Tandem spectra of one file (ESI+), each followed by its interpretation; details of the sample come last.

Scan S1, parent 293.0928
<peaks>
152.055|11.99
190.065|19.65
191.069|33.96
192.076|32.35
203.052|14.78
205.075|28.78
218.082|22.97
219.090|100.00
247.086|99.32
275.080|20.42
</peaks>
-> Ion formula C17H13N2O3+; adduct and structure open. A better scan would help confirm this. Elutes at 1204 s.

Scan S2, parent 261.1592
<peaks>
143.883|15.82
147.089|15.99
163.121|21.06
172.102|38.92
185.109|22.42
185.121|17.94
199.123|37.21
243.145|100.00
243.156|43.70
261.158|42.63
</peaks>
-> Likely formula C15H20N2O2 ([M+H]+, ion C15H21N2O2+). Elutes at 1204 s.

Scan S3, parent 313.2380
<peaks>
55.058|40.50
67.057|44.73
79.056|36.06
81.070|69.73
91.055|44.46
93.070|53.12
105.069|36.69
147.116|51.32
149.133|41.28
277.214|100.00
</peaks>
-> Ion formula C18H33O4+; adduct and structure open. Elutes at 1199 s.
Peaks:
81.070 C6H9+
91.055 C7H7+
93.070 C7H9+
147.116 C11H15+
149.133 C11H17+

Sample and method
Source given for the study: vinegar
MS platform: Agilent 5977B,  TripleTOF5600
Sample metadata: material: commercial vinegar
Study: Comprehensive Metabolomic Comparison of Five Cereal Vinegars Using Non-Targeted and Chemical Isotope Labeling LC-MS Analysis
Keywords: GC-MS, LC-MS
MassIVE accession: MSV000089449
